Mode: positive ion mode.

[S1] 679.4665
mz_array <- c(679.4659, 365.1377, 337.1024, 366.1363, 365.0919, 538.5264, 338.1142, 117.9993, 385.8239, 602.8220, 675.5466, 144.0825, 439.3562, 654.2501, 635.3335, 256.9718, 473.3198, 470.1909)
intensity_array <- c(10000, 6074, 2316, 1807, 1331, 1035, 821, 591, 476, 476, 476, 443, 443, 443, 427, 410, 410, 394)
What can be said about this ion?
Best ion formula, uncertain: C33H68NaO12+. Another ion of the same compound would help confirm this. It comes off at 5.1 min.

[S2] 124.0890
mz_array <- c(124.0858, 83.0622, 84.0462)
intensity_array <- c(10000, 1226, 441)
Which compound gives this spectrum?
Best ion formula, uncertain: C6H10N3+. This scan alone may not settle the call. It comes off at 5.1 min.
Peak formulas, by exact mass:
  83.0622: C4H7N2+ loss of C2H3N
  124.0858: C6H10N3+ (precursor)

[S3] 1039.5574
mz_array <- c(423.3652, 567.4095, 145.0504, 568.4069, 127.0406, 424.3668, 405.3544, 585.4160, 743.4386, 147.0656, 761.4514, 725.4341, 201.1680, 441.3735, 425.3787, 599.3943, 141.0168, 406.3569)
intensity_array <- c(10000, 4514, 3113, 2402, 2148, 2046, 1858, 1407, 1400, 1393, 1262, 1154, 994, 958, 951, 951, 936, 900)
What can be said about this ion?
Likely 3-Rha(1-2)Ara(1-2)GluA-22-DDMP Soyasaponenol B (NMR), CC1=C(O)C(=O)CC(OC2CC(C)(C)CC3C4=CCC5C6(C)CCC(OC7OC(C(=O)O)C(O)C(O)C7OC7OCC(O)C(O)C7OC7OC(C)C(O)C(O)C7O)C(C)(CO)C6CCC5(C)C4(C)CCC23C)O1 or a close isomer (C53H82O20, [M+H]+). Likely class: Organooxygen compounds. It comes off at 5.0 min.
Candidates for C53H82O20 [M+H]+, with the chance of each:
  3-Rha(1-2)Ara(1-2)GluA-22-DDMP Soyasaponenol B (NMR), CC1=C(O)C(=O)CC(OC2CC(C)(C)CC3C4=CCC5C6(C)CCC(OC7OC(C(=O)O)C(O)C(O)C7OC7OCC(O)C(O)C7OC7OC(C)C(O)C(O)C7O)C(C)(CO)C6CCC5(C)C4(C)CCC23C)O1: 0.79
  something else: 0.21
Peak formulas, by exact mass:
  127.0406: C6H7O3+
  141.0168: C6H5O4+
  145.0504: C6H9O4+
  147.0656: C6H11O4+
  423.3652: C30H47O+
  425.3787: C30H49O+
  441.3735: C30H49O2+

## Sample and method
Source: Homo sapiens
Acquired on: impact
Clinical group: healthy
Time: day 6
Material: feces
Extract: ethanol-water (9:1)
Method: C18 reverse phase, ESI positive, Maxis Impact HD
Project: Malawi Legume Study
Repository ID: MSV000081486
